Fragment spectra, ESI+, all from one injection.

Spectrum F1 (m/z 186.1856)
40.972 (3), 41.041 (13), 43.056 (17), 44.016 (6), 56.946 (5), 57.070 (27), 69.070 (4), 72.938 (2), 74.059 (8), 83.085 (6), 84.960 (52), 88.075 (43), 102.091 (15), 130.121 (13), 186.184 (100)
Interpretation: The ion is C11H24NO+. RT 6.6 min.

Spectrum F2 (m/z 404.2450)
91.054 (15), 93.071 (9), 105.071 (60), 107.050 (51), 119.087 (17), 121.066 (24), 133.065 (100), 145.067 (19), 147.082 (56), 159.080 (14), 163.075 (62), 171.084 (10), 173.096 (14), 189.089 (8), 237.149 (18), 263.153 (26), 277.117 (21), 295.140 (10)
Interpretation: C23H34NO5+; most likely C23H33NO5 as [M+H]+. No structure assigned. (p = 0.86). RT 6.6 min.
Peak assignments: 237.149: C14H21O3+; 189.089: C12H13O2+; 173.096: C12H13O+; 163.075: C10H11O2+; 159.080: C11H11O+; 147.082: C10H11O+; 133.065: C9H9O+; 121.066: C8H9O+; 107.050: C7H7O+; 105.071: C8H9+; 93.071: C7H9+; 91.054: C7H7+

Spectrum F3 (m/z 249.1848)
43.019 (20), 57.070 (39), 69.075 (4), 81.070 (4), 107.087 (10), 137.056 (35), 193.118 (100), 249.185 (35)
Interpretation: The ion is C16H25O2+. This scan alone may not settle the call. Some main peaks are unassigned, so the spectrum may be mixed. RT 6.7 min.

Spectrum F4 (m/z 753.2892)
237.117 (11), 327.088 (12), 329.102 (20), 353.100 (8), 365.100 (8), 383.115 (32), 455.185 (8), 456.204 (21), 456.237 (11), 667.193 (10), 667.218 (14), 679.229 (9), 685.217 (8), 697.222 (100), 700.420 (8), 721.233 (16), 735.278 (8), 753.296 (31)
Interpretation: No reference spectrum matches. Tentative formulas, best first: C38H45N2O14+ (score 0.12, explains 92%). Losses from the precursor: C4H8 to 697.222. RT 6.7 min.

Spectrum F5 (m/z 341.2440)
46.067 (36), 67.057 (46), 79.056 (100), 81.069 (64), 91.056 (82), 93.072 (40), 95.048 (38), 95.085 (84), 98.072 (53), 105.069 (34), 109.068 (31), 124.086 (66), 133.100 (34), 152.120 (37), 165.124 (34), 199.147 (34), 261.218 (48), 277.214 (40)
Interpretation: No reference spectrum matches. No formula scored well. By mass alone: 46.067 C2H8N+. RT 6.6 min.

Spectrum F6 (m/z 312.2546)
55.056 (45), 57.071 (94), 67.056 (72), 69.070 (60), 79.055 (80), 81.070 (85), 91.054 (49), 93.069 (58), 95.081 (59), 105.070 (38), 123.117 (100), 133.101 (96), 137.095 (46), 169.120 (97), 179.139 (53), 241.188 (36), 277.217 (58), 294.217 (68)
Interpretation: Tentative composition C18H34NO3+. This scan alone may not settle the call. (p = 0.82). RT 6.6 min.
Peak assignments: 277.217: C18H29O2+ (loss of H2O + NH3); 137.095: C9H13O+; 133.101: C10H13+; 123.117: C9H15+; 105.070: C8H9+; 93.069: C7H9+; 91.054: C7H7+; 81.070: C6H9+; 79.055: C6H7+; 69.070: C5H9+; 67.056: C5H7+; 57.071: C4H9+

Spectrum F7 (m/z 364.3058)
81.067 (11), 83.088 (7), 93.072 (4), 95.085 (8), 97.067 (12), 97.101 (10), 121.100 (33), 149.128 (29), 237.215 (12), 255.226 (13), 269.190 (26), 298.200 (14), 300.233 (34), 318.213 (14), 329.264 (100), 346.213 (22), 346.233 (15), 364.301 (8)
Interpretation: Tentative composition C19H42NO5+. Some main peaks are unassigned, so the spectrum may be mixed. RT 6.6 min.

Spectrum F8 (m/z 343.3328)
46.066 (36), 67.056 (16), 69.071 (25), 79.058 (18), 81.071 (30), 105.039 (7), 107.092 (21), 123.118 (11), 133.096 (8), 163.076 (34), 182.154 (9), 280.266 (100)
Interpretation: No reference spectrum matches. Tentative formulas, best first: C20H43N2O2+ (score 0.67, explains 80%). If right, neutral C20H42N2O2, [M+H]+. If C20H43N2O2+: main product ions: 280.266 C18H34NO+, 182.154 C11H20NO+, 133.096 C5H13N2O2+, 123.118 C9H15+, 81.071 C6H9+, 69.071 C5H9+, 67.056 C5H7+, 46.066 C2H8N+. RT 6.7 min.

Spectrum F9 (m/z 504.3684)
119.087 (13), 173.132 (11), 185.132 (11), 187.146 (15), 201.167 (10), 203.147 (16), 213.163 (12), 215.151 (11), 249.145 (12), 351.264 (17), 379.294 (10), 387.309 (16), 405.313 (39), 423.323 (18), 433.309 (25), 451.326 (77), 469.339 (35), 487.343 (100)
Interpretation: The ion is C30H50NO5+. This scan alone may not settle the call. (p = 0.98). RT 6.6 min.
Peak assignments: 487.343: C30H47O5+ (loss of NH3); 433.309: C30H41O2+ (loss of H9NO3); 423.323: C29H43O2+ (loss of CH7NO3); 405.313: C29H41O+ (loss of CH9NO4); 387.309: C22H43O5+; 213.163: C16H21+; 185.132: C14H17+; 173.132: C13H17+; 119.087: C9H11+

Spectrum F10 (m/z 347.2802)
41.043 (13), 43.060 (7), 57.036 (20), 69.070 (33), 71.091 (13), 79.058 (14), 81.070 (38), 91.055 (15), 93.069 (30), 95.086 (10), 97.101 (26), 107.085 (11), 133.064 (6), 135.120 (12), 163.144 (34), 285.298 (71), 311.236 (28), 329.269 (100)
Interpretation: Tentative composition C19H39O5+. Another ion of the same compound would help confirm this. (p = 0.61). RT 6.6 min.
Peak assignments: 329.269: C19H37O4+ (loss of H2O); 133.064: C9H9O+; 107.085: C8H11+; 97.101: C7H13+; 95.086: C7H11+; 93.069: C7H9+; 91.055: C7H7+; 81.070: C6H9+; 69.070: C5H9+

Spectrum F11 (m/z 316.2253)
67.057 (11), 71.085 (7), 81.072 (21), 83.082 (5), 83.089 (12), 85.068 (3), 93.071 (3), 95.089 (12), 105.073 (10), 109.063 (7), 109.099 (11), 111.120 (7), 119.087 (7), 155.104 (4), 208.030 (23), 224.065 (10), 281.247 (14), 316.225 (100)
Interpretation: The ion is C18H31NNaO2+. Another ion of the same compound would help confirm this. Some main peaks are unassigned, so the spectrum may be mixed. RT 6.6 min.

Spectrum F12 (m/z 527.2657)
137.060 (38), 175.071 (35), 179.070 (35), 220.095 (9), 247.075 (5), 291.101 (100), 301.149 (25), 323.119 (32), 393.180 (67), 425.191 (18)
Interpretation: The ion is C30H39O8+. This scan alone may not settle the call. RT 6.7 min.

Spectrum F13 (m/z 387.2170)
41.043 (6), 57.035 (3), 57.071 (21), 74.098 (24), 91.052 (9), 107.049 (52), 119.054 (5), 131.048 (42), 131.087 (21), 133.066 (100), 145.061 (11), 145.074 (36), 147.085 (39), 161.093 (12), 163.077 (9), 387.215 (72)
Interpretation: Tentative composition C23H31O5+. (p = 0.83). RT 6.6 min.
Peak assignments: 387.215: C23H31O5+ precursor; 133.066: C9H9O+; 131.048: C9H7O+; 107.049: C7H7O+; 57.071: C4H9+

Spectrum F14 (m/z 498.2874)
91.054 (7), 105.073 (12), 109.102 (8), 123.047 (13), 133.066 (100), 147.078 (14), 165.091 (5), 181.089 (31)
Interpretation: Tentative composition C29H40NO6+. This scan alone may not settle the call. (p = 0.71). RT 6.7 min.
Peak assignments: 165.091: C10H13O2+; 133.066: C9H9O+; 109.102: C8H13+; 91.054: C7H7+

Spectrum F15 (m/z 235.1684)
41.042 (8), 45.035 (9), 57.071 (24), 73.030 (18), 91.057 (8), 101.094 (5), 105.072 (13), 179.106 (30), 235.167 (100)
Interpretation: C15H23O2+; most likely C15H22O2 as [M+H]+. No structure assigned. (p = 0.83). RT 6.7 min.
Possible structures for C15H22O2 [M+H]+ (probability): heptyl 2-methylbenzoate, CCCCCCCOC(=O)c1ccccc1C: 0.14; 3,5-Ditert-butyl-4-hydroxybenzaldehyde, CC(C)(C)c1cc(C=O)cc(C(C)(C)C)c1O: 0.03; none of these: 0.83
Peak assignments: 235.167: C15H23O2+ precursor; 179.106: C11H15O2+ (loss of C4H8); 73.030: C3H5O2+; 57.071: C4H9+; 45.035: C2H5O+

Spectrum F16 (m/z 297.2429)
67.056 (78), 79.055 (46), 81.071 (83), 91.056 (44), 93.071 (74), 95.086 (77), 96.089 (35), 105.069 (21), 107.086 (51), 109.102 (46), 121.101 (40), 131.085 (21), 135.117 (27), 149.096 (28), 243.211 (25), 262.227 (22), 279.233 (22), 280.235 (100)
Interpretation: The ion is C18H33O3+. (p = 0.98). RT 6.7 min.
Peak assignments: 279.233: C18H31O2+ (loss of H2O); 243.211: C18H27+ (loss of 3 H2O); 149.096: C10H13O+; 135.117: C10H15+; 131.085: C10H11+; 121.101: C9H13+; 109.102: C8H13+; 107.086: C8H11+; 105.069: C8H9+; 95.086: C7H11+; 93.071: C7H9+; 91.056: C7H7+; 81.071: C6H9+; 79.055: C6H7+; 67.056: C5H7+

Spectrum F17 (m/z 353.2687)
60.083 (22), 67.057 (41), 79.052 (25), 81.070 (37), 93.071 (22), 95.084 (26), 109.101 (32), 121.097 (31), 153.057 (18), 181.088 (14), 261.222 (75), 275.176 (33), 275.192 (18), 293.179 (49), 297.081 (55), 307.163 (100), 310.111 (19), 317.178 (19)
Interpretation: Tentative composition C21H37O4+. This scan alone may not settle the call. Some main peaks are unassigned, so the spectrum may be mixed. RT 6.7 min.

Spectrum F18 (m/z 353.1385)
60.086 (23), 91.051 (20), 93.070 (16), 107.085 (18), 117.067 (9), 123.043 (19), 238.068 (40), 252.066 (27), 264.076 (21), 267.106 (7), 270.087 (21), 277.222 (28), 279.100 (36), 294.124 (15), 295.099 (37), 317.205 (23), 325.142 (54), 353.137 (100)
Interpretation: Tentative composition C19H22NaO5+. Another ion of the same compound would help confirm this. (p = 0.75). RT 6.7 min.
Peak assignments: 353.137: C19H22NaO5+ precursor; 325.142: C18H22NaO4+ (loss of CO); 123.043: C7H7O2+; 107.085: C8H11+; 93.070: C7H9+

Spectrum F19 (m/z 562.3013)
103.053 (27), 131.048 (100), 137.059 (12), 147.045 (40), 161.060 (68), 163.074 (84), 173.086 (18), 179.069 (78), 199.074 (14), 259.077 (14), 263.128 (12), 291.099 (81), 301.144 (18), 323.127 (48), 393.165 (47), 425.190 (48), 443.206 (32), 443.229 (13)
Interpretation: Tentatively COc1cc(C(O)C(COC(=O)CC(C)C)Oc2ccc(C=CCOC(=O)CC(C)C)cc2OC)ccc1O or a related isomer (C30H40O9, [M+NH4]+). (p = 0.51). RT 6.7 min.
Possible structures for C30H40O9 [M+NH4]+ (probability): COc1cc(C(O)C(COC(=O)CC(C)C)Oc2ccc(C=CCOC(=O)CC(C)C)cc2OC)ccc1O: 0.41; none of these: 0.59
Peak assignments: 443.229: C22H35O9+; 443.206: C25H31O7+; 301.144: C18H21O4+; 291.099: C19H15O3+; 263.128: C15H19O4+; 259.077: C18H11O2+; 199.074: C13H11O2+; 179.069: C10H11O3+; 163.074: C10H11O2+; 161.060: C10H9O2+; 147.045: C9H7O2+; 137.059: C8H9O2+; 131.048: C9H7O+

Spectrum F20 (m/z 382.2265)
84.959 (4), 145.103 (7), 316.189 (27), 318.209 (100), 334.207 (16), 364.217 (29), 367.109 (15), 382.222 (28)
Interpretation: Tentative composition C17H36NO6S+. (p = 0.68). RT 6.7 min.
Peak assignments: 382.222: C17H36NO6S+ precursor; 364.217: C17H34NO5S+ (loss of H2O); 334.207: C16H32NO4S+ (loss of CH4O2); 318.209: C16H32NO3S+ (loss of CH2O2 + H2O); 145.103: C11H13+

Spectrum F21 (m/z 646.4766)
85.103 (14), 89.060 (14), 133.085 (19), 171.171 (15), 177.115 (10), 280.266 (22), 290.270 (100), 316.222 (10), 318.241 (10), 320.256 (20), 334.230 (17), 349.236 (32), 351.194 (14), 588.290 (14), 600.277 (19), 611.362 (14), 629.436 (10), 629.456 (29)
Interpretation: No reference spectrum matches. Tentative formulas, best first: C35H69NO7P+ (score 0.10, explains 81%). By mass alone: 89.060 C4H9O2+, 85.103 C6H13+. RT 6.7 min.

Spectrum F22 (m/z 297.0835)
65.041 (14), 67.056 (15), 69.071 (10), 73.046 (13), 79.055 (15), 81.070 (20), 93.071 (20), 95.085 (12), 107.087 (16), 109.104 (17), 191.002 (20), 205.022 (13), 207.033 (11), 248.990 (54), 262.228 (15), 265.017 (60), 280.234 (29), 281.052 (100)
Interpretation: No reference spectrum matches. No formula scored well. By mass alone: 107.087 C8H11+, 93.071 C7H9+, 81.070 C6H9+, 79.055 C6H7+, 69.071 C5H9+, 67.056 C5H7+. RT 6.6 min.

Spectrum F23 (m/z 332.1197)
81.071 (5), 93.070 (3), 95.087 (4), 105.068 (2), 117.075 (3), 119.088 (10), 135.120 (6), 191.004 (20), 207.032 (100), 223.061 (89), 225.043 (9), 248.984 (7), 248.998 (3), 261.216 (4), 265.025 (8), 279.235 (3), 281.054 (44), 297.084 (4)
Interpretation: Reads as siloxane background ion. (p = 0.95). RT 6.6 min.

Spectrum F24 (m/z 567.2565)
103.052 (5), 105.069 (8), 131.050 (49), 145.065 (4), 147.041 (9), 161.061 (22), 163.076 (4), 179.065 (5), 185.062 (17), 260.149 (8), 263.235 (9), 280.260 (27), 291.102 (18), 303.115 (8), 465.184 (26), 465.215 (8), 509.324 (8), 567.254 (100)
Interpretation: [M+Na]+ of C30H40O9; best candidate, uncertain: COc1cc(C(O)C(COC(=O)CC(C)C)Oc2ccc(C=CCOC(=O)CC(C)C)cc2OC)ccc1O. Likely class: Phenols. (p = 0.61). RT 6.7 min.
Possible structures for C30H40O9 [M+Na]+ (probability): COc1cc(C(O)C(COC(=O)CC(C)C)Oc2ccc(C=CCOC(=O)CC(C)C)cc2OC)ccc1O: 0.61; none of these: 0.39
Peak assignments: 567.254: C30H40NaO9+ precursor; 465.215: C24H33O9+; 163.076: C10H11O2+; 161.061: C10H9O2+; 147.041: C7H8NaO2+; 145.065: C10H9O+; 131.050: C9H7O+

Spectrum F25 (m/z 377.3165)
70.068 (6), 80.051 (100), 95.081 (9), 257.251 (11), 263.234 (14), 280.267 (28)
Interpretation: Tentative composition C21H42N2NaO2+. Another ion of the same compound would help confirm this. Some main peaks are unassigned, so the spectrum may be mixed. RT 6.7 min.

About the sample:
Source given for the study: unidentified soil organisms
Mass spectrometer: TripleTOF 5600
Study design: Untargeted metabolomics of soil samples was used to study how soil metabolites change under different nitrogen deposition conditions.
Material: soil
Method: positive mode, TripleTOF 5600
Data set: Nitrogen deposition soil samples
